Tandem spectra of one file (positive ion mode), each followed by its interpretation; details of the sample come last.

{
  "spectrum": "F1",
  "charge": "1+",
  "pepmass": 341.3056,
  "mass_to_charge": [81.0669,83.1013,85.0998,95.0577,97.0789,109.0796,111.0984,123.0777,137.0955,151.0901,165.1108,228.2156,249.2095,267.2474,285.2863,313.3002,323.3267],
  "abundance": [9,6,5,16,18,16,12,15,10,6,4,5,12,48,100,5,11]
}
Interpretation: Ion formula probably C21H41O3+. A better scan would help confirm this. Some main peaks are unassigned, so the spectrum may be mixed. RT = 30.7 min

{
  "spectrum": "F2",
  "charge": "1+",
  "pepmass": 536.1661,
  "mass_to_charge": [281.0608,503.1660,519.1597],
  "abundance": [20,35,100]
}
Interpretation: Reads as siloxane background ion. A better scan would help confirm this. RT = 30.7 min

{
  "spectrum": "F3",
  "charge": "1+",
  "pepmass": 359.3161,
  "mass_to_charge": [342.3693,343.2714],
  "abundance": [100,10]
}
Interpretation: Ion formula C21H43O4+; adduct and structure open. A better scan would help confirm this. Some main peaks are unassigned, so the spectrum may be mixed. RT = 30.9 min

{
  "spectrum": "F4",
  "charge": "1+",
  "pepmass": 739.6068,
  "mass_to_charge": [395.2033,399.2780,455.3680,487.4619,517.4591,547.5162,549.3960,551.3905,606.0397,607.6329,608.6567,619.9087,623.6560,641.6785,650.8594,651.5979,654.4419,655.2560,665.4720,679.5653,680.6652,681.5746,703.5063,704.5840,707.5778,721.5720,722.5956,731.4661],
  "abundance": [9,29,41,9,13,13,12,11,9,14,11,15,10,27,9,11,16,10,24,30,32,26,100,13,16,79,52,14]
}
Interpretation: Precursor loses CH4O to 707.5778. Ion formula C42H84NaO8+; adduct and structure open. Another ion of the same compound would help confirm this. Some main peaks are unassigned, so the spectrum may be mixed. RT = 30.9 min

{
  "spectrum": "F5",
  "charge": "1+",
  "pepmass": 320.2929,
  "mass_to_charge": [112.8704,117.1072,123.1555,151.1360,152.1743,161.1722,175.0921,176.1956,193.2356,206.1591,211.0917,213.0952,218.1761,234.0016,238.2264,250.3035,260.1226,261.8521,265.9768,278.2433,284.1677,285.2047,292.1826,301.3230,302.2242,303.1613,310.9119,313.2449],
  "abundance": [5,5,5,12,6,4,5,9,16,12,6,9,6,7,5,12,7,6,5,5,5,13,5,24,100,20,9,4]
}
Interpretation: Ion formula probably C21H38NO+. A better scan would help confirm this. RT = 31.0 min

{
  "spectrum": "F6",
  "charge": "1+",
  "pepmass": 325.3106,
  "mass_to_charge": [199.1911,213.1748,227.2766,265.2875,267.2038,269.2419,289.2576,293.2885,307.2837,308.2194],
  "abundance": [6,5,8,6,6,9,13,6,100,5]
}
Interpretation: Ion formula C21H41O2+; adduct and structure open. A better scan would help confirm this. Some main peaks are unassigned, so the spectrum may be mixed. RT = 31.0 min

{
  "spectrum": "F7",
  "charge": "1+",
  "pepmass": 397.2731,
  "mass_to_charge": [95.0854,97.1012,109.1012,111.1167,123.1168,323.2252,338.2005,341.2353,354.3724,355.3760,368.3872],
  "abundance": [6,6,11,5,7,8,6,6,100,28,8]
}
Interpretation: Fragments with one fitting formula: 123.1168 C9H15+, 109.1012 C8H13+, 95.0854 C7H11+. RT = 31.0 min

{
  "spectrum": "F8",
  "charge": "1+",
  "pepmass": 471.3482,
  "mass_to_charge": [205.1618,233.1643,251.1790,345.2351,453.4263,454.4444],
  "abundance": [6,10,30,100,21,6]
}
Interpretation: Ion formula C30H47O4+; adduct and structure open. A better scan would help confirm this. Some main peaks are unassigned, so the spectrum may be mixed. RT = 31.1 min

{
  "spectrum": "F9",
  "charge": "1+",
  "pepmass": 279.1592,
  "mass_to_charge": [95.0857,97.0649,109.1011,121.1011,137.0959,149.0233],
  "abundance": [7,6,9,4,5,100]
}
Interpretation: Assigned ions: 149.0233 C8H5O3+, 109.1011 C8H13+. C16H23O4+; most likely C16H22O4 as [M+H]+. No structure assigned. Class: Benzene and substituted derivatives. RT = 31.2 min.
Possible structures for C16H22O4 [M+H]+ (probability): Dibutyl phthalate, CCCCOC(=O)c1ccccc1C(=O)OCCCC: 0.20; Diisobutyl phthalate, CC(C)COC(=O)c1ccccc1C(=O)OCC(C)C: 0.08; MEHP, CCCCC(CC)COC(=O)c1ccccc1C(=O)O: 0.06; Octyl hydrogen phthalate, CCCCCCCCOC(=O)c1ccccc1C(=O)O: 0.06; something else: 0.60

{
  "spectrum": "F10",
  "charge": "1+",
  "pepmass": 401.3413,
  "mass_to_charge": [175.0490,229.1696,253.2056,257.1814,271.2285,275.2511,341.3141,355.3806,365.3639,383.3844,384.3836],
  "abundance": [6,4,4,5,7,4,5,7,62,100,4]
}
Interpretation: Ion formula C27H45O2+; adduct and structure open. A better scan would help confirm this. Some main peaks are unassigned, so the spectrum may be mixed. RT = 31.2 min

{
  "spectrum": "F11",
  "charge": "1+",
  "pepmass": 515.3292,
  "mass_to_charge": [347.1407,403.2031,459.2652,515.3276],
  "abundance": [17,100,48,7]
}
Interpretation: Precursor loses C4H8 to 459.2652. Fragments: 459.2652 C27H40O4P+, 403.2031 C23H32O4P+, 347.1407 C19H24O4P+. C31H48O4P+; most likely C31H47O4P as [M+H]+. No structure assigned. RT = 31.4 min

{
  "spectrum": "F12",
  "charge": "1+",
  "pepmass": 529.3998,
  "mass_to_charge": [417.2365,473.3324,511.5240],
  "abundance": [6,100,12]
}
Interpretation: Ion formula C32H53N2O4+; adduct and structure open. Another ion of the same compound would help confirm this. Some main peaks are unassigned, so the spectrum may be mixed. RT = 31.6 min

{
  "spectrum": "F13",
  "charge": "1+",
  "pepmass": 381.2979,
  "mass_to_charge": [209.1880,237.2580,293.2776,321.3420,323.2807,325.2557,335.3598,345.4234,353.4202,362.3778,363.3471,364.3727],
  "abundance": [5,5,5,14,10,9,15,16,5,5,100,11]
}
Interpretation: Ion formula probably C21H42NaO4+. A better scan would help confirm this. RT = 31.7 min

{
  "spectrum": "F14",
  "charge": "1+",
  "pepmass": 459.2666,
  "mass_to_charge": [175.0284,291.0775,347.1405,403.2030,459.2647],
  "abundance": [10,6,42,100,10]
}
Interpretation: Precursor loses C4H8 to 403.2030. Main product ions: 403.2030 C23H32O4P+, 347.1405 C19H24O4P+. Ion formula probably C27H40O4P+. RT = 31.7 min

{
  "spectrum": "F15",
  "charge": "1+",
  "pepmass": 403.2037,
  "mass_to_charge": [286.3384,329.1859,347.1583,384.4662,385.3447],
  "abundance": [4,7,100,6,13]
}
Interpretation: Candidate ion formulas, none certain: C22H31N2O3S+ 0.11. RT = 31.8 min

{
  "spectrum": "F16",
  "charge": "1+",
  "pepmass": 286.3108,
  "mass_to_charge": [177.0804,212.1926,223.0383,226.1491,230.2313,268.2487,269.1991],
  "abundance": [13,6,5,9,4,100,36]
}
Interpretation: Ion formula probably C18H40NO+. A better scan would help confirm this. RT = 31.9 min

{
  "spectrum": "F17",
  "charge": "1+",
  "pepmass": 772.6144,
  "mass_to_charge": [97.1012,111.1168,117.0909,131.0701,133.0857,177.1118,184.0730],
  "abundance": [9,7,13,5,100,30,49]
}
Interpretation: Fragments with one fitting formula: 111.1168 C8H15+, 97.1012 C7H13+. RT = 32.0 min

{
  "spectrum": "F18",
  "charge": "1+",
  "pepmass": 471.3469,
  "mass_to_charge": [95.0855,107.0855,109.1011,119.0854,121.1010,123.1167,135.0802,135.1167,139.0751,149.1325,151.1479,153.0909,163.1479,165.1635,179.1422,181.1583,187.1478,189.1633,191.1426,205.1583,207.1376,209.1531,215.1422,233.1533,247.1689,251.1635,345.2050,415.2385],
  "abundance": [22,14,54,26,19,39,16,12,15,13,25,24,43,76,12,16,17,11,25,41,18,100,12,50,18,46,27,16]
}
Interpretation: Main product ions: 233.1533 C15H21O2+, 209.1531 C13H21O2+, 165.1635 C12H21+, 109.1011 C8H13+. C30H47O4+; most likely C30H46O4 as [M+H]+. No structure assigned. RT = 32.1 min

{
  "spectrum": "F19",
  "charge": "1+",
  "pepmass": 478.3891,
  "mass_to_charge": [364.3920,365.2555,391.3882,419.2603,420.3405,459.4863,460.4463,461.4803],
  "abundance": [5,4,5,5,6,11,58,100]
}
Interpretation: Ion formula probably C29H52NO4+. A better scan would help confirm this. Some main peaks are unassigned, so the spectrum may be mixed. RT = 32.2 min

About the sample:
Organism: Homo sapiens
Mass spectrometer: LTQ Orbitrap Velos
Preparation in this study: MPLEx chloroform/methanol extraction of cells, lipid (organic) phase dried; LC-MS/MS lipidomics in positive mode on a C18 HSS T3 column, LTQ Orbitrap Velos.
Material: primary lung fibroblasts
Time: 36 h
Treatment: mock infection (control)
Method: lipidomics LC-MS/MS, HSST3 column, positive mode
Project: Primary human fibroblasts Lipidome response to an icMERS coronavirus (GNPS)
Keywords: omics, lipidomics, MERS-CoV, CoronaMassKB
